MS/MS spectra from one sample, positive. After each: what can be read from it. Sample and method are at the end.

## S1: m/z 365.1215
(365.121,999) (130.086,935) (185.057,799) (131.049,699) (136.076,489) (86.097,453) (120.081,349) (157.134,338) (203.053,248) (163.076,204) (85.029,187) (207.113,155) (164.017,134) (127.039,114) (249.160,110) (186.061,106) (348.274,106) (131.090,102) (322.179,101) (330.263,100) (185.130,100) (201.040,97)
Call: Precursor loses C6H12O6 to 185.057. Small ions: 120.081 C8H10N+, 86.097 C5H12N+, 85.029 C4H5O2+. Commonly read as 120.081 (phenylalanine immonium), 86.097 (leucine or isoleucine immonium), though other structures fit. Candidate ion formulas, none certain: C12H22N4O7P+ (score 0.11, explains 80%). Observed at 116 s.

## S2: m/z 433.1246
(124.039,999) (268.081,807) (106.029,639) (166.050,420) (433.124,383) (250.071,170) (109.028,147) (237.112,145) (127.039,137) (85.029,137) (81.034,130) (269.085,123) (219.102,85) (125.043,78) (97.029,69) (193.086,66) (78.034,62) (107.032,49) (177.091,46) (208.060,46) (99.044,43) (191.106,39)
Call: Candidate ion formulas, none certain: C20H21N2O9+ (score 0.66, explains 94%). If right, neutral C20H20N2O9, [M+H]+. If C20H21N2O9+: peaks explained: 268.081 C12H14NO6+, 250.071 C12H12NO5+, 237.112 C13H17O4+, 219.102 C13H15O3+, 208.060 C10H10NO4+, 193.086 C11H13O3+, 177.091 C11H13O2+, 166.050 C8H8NO3+, 127.039 C6H7O3+, 124.039 C6H6NO2+, 109.028 C6H5O2+, 106.029 C6H4NO+, 99.044 C5H7O2+, 97.029 C5H5O2+, 85.029 C4H5O2+, 81.034 C5H5O+, 78.034 C5H4N+. Observed at 119 s.

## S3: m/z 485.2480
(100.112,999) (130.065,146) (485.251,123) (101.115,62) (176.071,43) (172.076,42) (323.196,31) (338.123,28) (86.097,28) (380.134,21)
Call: Small ions: 130.065 C9H8N+, 100.112 C6H14N+. Candidate ion formulas, none certain: C23H37N2O9+ (score 0.14, explains 87%). Observed at 119 s.

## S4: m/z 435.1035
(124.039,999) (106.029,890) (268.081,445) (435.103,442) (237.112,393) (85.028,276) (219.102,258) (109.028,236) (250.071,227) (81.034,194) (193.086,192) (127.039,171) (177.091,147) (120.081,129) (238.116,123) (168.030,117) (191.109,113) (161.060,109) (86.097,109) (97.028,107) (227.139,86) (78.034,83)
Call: Small ions: 120.081 C8H10N+, 86.097 C5H12N+, 85.028 C4H5O2+, 81.034 C5H5O+, 78.034 C5H4N+. Candidate ion formulas, none certain: C19H19N2O10+ (score 0.36, explains 96%). Observed at 123 s.

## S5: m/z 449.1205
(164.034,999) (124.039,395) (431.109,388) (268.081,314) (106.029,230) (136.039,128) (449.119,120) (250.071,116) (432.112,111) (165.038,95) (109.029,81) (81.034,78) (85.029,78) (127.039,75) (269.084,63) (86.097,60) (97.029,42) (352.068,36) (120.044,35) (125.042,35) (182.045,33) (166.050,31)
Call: Precursor loses H2O to 431.109. Small ions: 86.097 C5H12N+, 85.029 C4H5O2+. Candidate ion formulas, none certain: C20H21N2O10+ (score 0.18, explains 88%). Observed at 124 s.

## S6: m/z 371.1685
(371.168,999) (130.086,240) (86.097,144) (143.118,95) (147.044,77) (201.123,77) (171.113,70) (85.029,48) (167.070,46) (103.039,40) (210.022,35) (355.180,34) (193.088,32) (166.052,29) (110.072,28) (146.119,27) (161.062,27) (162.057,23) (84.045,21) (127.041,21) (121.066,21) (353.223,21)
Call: Small ions: 103.039 C4H7O3+, 86.097 C5H12N+, 85.029 C4H5O2+, 84.045 C4H6NO+. Commonly read as 86.097 (leucine or isoleucine immonium), though other structures fit. Observed at 124 s.

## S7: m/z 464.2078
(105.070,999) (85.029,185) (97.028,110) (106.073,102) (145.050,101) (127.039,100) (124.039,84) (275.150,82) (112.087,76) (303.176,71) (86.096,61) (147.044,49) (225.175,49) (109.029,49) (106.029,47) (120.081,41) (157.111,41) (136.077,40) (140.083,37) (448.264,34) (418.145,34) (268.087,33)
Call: Small ions: 105.070 C8H9+, 86.096 C5H12N+, 85.029 C4H5O2+. Observed at 124 s.

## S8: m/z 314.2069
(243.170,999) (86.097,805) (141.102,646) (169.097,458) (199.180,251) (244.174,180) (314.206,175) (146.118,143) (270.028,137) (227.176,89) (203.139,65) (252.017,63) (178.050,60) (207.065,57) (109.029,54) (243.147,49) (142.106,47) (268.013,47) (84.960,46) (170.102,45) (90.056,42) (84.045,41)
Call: Likely formula C15H27N3O4 ([M+H]+, ion C15H28N3O4+). Confidence 0.85. Observed at 125 s.
Peak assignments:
m/z 84.045 C4H6NO+
m/z 86.097 C5H12N+
m/z 90.056 C3H8NO2+
m/z 109.029 C6H5O2+
m/z 141.102 C7H13N2O+
m/z 146.118 C7H16NO2+
m/z 169.097 C8H13N2O2+
m/z 199.180 C11H23N2O+
m/z 203.139 C9H19N2O3+
m/z 227.176 C12H23N2O2+ (C3H5NO2 lost)
m/z 243.170 C12H23N2O3+ (C3H5NO lost)
m/z 314.206 precursor

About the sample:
Source: Zea mays
Mass spectrometer: Q-Exactive
Preparation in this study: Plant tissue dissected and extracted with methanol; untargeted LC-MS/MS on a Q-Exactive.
Material: corn plant tissue
Treatment: untreated control
Extract: methanol
Data set: Corn-Bacillus Interaction V
Keywords: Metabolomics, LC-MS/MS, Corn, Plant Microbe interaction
